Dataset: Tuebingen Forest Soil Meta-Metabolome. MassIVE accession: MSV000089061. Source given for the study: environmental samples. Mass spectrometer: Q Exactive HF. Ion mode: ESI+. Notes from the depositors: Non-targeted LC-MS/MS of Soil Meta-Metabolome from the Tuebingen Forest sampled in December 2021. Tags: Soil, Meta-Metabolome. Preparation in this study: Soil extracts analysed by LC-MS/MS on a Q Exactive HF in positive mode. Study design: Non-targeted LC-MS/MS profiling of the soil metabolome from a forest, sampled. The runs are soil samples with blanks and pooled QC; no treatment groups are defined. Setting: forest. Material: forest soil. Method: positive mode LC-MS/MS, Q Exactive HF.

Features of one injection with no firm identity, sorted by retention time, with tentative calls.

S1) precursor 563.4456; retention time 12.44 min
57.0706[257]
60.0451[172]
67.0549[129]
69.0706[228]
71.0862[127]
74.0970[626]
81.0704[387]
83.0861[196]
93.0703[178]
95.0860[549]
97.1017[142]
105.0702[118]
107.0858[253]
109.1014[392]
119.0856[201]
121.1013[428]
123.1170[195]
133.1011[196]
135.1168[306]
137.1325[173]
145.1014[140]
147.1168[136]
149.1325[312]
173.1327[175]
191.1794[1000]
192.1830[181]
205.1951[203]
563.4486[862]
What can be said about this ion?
By mass alone: 137.1325 C10H17+, 119.0856 C9H11+, 109.1014 C8H13+, 107.0858 C8H11+, 105.0702 C8H9+, 97.1017 C7H13+, 95.0860 C7H11+, 93.0703 C7H9+, 81.0704 C6H9+. No formula scored well. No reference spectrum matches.

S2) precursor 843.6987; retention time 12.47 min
59.0498[40]
67.0548[40] <C5H7+>
69.0705[54] <C5H9+>
71.0861[99] <C5H11+>
74.0970[547]
81.0704[92] <C6H9+>
83.0861[41] <C6H11+>
85.1017[63] <C6H13+>
93.0701[49] <C7H9+>
95.0858[94] <C7H11+>
105.0703[35]
107.0858[56] <C8H11+>
109.1014[75] <C8H13+>
119.0859[36]
121.1012[58]
123.1171[48]
133.1012[59]
135.1167[68]
147.1171[38]
173.1321[62]
191.1792[79] <C14H23+>
433.3435[1000] <C29H46NaO+>
434.3472[315]
435.3512[46]
474.3705[107]
729.5309[40]
730.5350[37]
731.5380[52]
Which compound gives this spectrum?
Tentative composition C58H92NaO2+. This ion alone may not settle the call.

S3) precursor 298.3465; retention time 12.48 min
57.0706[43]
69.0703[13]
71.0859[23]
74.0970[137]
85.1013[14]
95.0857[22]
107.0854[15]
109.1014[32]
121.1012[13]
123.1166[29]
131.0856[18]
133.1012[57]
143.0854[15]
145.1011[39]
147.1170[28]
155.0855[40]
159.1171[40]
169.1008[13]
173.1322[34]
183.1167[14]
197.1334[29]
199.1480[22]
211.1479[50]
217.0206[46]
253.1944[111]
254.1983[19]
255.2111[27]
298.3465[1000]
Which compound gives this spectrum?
The ion is C20H44N+.

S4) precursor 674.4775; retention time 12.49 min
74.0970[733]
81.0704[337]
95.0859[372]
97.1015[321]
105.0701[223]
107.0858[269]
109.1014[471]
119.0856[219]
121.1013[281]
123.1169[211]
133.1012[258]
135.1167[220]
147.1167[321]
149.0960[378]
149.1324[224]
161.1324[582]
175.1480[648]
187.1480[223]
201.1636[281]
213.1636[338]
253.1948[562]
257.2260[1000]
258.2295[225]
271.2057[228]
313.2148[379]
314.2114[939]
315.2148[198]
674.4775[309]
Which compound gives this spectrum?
Ranked ion formulas (unconfirmed): C43H64NO5+, score 0.66. Assuming C43H64NO5+: main product ions: 314.2114 C20H28NO2+, 271.2057 C19H27O+, 257.2260 C19H29+, 253.1948 C19H25+, 213.1636 C16H21+, 201.1636 C15H21+, 187.1480 C14H19+, 175.1480 C13H19+, 149.0960 C10H13O+, 119.0856 C9H11+, 109.1014 C8H13+, 107.0858 C8H11+, 105.0701 C8H9+, 97.1015 C7H13+, 95.0859 C7H11+, 81.0704 C6H9+, 74.0970 C4H12N+. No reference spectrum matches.

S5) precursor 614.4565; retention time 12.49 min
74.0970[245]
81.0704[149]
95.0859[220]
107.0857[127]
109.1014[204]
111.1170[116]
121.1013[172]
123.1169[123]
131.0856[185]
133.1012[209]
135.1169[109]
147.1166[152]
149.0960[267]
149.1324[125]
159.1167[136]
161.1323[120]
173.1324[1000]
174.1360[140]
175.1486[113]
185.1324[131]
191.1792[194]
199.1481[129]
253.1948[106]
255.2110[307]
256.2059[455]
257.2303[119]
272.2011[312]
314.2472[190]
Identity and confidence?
Ranked ion formulas (unconfirmed): C41H60NO3+, score 0.81. Assuming C41H60NO3+: main product ions: 314.2472 C21H32NO+, 272.2011 C18H26NO+, 256.2059 C18H26N+, 255.2110 C19H27+, 253.1948 C19H25+, 199.1481 C15H19+, 191.1792 C14H23+, 175.1486 C13H19+, 149.0960 C10H13O+, 111.1170 C8H15+, 109.1014 C8H13+, 107.0857 C8H11+, 95.0859 C7H11+, 81.0704 C6H9+, 74.0970 C4H12N+. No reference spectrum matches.

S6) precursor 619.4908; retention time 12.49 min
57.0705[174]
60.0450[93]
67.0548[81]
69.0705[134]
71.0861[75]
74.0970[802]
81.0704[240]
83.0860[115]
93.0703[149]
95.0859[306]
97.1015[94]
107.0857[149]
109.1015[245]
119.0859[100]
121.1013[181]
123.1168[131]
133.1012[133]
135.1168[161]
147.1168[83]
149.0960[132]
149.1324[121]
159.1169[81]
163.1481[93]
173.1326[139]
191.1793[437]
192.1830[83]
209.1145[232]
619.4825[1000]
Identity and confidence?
By mass alone: 163.1481 C12H19+, 149.0960 C10H13O+, 119.0859 C9H11+, 109.1015 C8H13+, 107.0857 C8H11+, 97.1015 C7H13+, 95.0859 C7H11+, 93.0703 C7H9+, 83.0860 C6H11+, 81.0704 C6H9+, 74.0970 C4H12N+. No formula scored well. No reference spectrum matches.

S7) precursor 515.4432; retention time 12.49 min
57.0705[29] <C4H9+>
60.0451[23]
67.0548[17] <C5H7+>
69.0704[34] <C5H9+>
71.0861[18] <C5H11+>
74.0970[53]
81.0706[41] <C6H9+>
83.0860[20] <C6H11+>
95.0859[50] <C7H11+>
97.1013[19] <C7H13+>
105.0706[23] <C8H9+>
107.0858[19] <C8H11+>
109.1016[35] <C8H13+>
119.0857[22] <C9H11+>
121.1014[25]
123.1168[19]
132.1018[11]
133.1008[25]
135.1170[17]
145.1014[20]
147.1170[13]
149.1320[12]
151.0620[26]
159.1169[19]
173.1327[17]
191.1799[24] <C14H23+>
201.1639[26] <C15H21+>
515.4436[1000] <precursor>
What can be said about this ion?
C34H59O3+; most likely C34H58O3 as [M+H]+. No structure assigned.

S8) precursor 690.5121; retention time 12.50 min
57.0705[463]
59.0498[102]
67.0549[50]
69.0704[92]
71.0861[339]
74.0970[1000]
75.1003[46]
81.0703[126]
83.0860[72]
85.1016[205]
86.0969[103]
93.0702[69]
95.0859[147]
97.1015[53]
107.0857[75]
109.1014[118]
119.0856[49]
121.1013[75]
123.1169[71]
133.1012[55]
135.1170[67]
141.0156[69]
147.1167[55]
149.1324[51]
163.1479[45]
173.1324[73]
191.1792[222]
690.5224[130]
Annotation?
By mass alone: 109.1014 C8H13+, 107.0857 C8H11+, 97.1015 C7H13+, 95.0859 C7H11+, 93.0702 C7H9+, 86.0969 C5H12N+, 85.1016 C6H13+, 83.0860 C6H11+, 81.0703 C6H9+, 74.0970 C4H12N+. No formula scored well. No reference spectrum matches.

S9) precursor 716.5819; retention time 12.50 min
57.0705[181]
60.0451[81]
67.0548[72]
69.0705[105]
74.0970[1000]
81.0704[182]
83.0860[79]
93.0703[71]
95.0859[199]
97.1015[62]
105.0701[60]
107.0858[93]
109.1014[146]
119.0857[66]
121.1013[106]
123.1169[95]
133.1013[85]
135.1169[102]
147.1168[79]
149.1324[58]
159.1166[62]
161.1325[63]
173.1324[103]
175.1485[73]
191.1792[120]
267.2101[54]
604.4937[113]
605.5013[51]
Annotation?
Ranked ion formulas (unconfirmed): C44H78NO6+, score 0.81. Assuming C44H78NO6+: peaks explained: 604.4937 C37H66NO5+, 267.2101 C20H27+, 191.1792 C14H23+, 175.1485 C13H19+, 119.0857 C9H11+, 109.1014 C8H13+, 107.0858 C8H11+, 105.0701 C8H9+, 97.1015 C7H13+, 95.0859 C7H11+, 93.0703 C7H9+, 83.0860 C6H11+, 81.0704 C6H9+, 69.0705 C5H9+, 67.0548 C5H7+, 57.0705 C4H9+. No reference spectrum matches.

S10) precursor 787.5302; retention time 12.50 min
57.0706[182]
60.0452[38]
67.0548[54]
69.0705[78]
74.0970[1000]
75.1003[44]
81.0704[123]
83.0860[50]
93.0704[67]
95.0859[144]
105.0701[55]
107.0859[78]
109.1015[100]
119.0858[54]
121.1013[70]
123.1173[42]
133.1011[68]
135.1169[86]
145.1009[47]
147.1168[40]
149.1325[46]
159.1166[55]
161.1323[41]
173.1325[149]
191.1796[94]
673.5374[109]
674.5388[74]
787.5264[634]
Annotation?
By mass alone: 119.0858 C9H11+, 109.1015 C8H13+, 107.0859 C8H11+, 105.0701 C8H9+, 95.0859 C7H11+, 93.0704 C7H9+, 83.0860 C6H11+, 81.0704 C6H9+. No formula scored well. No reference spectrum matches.

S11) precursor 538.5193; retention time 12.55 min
57.0706[148] <C4H9+>
67.0549[33]
69.0705[51] <C5H9+>
71.0860[34]
74.0970[1000] <C4H12N+>
75.1004[46]
81.0704[69] <C6H9+>
83.0860[45] <C6H11+>
89.0602[136]
93.0704[40]
95.0862[101] <C7H11+>
97.1014[30]
107.0859[49] <C8H11+>
109.1015[73] <C8H13+>
119.0859[42] <C9H11+>
121.1014[40]
123.1173[40]
133.0862[80]
133.1003[41]
135.1172[47]
145.1011[30]
149.1327[34]
173.1327[38]
191.1793[109] <C14H23+>
197.1326[36]
199.1475[32]
217.0859[32]
217.2370[50]
Which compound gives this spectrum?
Tentative composition C34H68NO3+.

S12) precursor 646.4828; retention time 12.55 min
57.0705[162] <C4H9+>
69.0705[44] <C5H9+>
71.0861[39]
74.0970[1000]
75.1003[38]
81.0704[79] <C6H9+>
83.0860[37]
93.0703[37]
95.0859[90] <C7H11+>
107.0858[54] <C8H11+>
109.1014[88] <C8H13+>
119.0858[39]
121.1013[60]
123.1169[51]
133.1012[52]
135.1167[54]
137.1326[31]
147.1168[49]
149.1323[45]
159.1169[36]
161.1324[32]
163.1482[32]
173.1324[70]
175.1482[36]
191.1793[113] <C14H23+>
535.3336[54]
646.4918[84]
Identity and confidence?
Tentative composition C42H64NO4+. This scan alone may not settle the call.

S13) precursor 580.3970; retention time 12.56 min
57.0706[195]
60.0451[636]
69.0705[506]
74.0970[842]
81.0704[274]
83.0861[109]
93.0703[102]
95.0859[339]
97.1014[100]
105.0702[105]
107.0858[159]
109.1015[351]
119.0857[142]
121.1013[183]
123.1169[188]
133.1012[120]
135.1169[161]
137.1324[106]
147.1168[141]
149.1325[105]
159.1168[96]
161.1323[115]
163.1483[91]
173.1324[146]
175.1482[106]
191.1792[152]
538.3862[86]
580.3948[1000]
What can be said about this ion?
Precursor loses C2H2O to 538.3862. By mass alone: 163.1483 C12H19+, 137.1324 C10H17+, 119.0857 C9H11+, 109.1015 C8H13+, 107.0858 C8H11+, 105.0702 C8H9+, 97.1014 C7H13+, 95.0859 C7H11+, 93.0703 C7H9+, 83.0861 C6H11+, 81.0704 C6H9+. No formula scored well. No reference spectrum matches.

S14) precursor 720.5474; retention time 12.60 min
57.0705[174] <C4H9+>
59.0498[35]
69.0705[49] <C5H9+>
71.0861[39]
74.0970[1000]
75.1003[38]
81.0703[69] <C6H9+>
83.0860[38]
95.0859[79] <C7H11+>
97.1016[32]
104.0710[31]
107.0858[41] <C8H11+>
109.1014[65] <C8H13+>
121.1011[44]
123.1167[33]
133.1011[34]
135.1170[39]
141.0156[35]
191.1793[77] <C14H23+>
423.2075[43]
479.2705[99] <C30H40O3P+>
480.2735[37]
535.3331[260] <C34H48O3P+>
536.3370[114]
591.3956[105] <C38H56O3P+>
592.3983[49]
Which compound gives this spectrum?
Tentative composition C46H75NO3P+.

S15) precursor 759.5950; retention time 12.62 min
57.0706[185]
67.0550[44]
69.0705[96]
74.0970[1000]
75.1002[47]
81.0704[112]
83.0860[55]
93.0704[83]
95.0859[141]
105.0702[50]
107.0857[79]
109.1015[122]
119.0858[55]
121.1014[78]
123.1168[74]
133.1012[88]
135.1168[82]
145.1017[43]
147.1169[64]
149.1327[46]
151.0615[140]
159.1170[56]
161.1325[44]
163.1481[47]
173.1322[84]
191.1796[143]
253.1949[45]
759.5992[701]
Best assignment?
Tentative composition C41H84NaO10+. This ion alone may not settle the call.

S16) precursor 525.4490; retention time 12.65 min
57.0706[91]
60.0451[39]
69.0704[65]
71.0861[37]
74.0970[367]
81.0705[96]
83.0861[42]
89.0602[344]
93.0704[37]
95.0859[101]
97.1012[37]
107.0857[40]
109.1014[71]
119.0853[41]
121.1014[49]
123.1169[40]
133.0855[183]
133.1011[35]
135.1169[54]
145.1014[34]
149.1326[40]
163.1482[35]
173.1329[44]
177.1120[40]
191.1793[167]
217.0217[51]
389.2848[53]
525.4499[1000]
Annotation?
By mass alone: 163.1482 C12H19+, 119.0853 C9H11+, 109.1014 C8H13+, 107.0857 C8H11+, 97.1012 C7H13+, 95.0859 C7H11+, 93.0704 C7H9+, 89.0602 C4H9O2+. Often a marker: 89.0602 (polyethylene glycol unit); isomers are possible. No formula scored well. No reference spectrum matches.

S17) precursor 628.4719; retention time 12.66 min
57.0706[139] <C4H9+>
71.0862[79] <C5H11+>
74.0970[272] <C4H12N+>
81.0704[87] <C6H9+>
89.0601[78]
95.0860[119] <C7H11+>
107.0859[90] <C8H11+>
109.1014[130] <C8H13+>
121.1014[127]
123.1169[110]
131.0856[146]
133.1013[112]
145.1011[88]
147.1168[83]
149.0961[129] <C10H13O+>
159.1169[103]
173.1324[1000]
174.1361[135]
185.1325[144]
191.1794[86] <C14H23+>
199.1482[104] <C15H19+>
213.1639[103] <C16H21+>
269.2261[287] <C20H29+>
270.2217[472] <C19H28N+>
286.2162[91] <C19H28NO+>
287.2373[87] <C20H31O+>
328.2633[158] <C22H34NO+>
628.4678[160] <precursor>
Identity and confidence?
Tentative composition C42H62NO3+. This ion alone may not settle the call.

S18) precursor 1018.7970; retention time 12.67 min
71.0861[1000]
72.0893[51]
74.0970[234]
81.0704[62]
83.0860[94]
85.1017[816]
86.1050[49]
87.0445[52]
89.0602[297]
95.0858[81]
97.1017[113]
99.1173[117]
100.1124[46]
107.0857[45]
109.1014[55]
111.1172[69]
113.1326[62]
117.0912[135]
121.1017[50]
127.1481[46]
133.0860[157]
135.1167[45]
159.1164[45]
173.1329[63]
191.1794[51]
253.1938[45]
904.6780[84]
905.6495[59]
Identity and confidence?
By mass alone: 117.0912 C6H13O2+, 113.1326 C8H17+, 111.1172 C8H15+, 109.1014 C8H13+, 99.1173 C7H15+, 97.1017 C7H13+, 95.0858 C7H11+, 89.0602 C4H9O2+, 87.0445 C4H7O2+, 85.1017 C6H13+, 83.0860 C6H11+, 81.0704 C6H9+. Often a marker: 89.0602 (polyethylene glycol unit); isomers are possible. No formula scored well. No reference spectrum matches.

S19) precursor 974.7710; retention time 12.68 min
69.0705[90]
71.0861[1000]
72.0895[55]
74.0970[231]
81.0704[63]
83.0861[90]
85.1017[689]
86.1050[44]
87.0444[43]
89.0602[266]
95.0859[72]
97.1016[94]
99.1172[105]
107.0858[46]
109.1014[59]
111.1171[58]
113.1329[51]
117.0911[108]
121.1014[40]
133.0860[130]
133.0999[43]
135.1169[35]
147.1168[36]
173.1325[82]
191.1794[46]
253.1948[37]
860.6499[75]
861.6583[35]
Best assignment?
By mass alone: 117.0911 C6H13O2+, 113.1329 C8H17+, 111.1171 C8H15+, 109.1014 C8H13+, 99.1172 C7H15+, 97.1016 C7H13+, 95.0859 C7H11+, 89.0602 C4H9O2+, 85.1017 C6H13+, 83.0861 C6H11+, 81.0704 C6H9+. Often a marker: 89.0602 (polyethylene glycol unit); isomers are possible. No formula scored well. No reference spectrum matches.
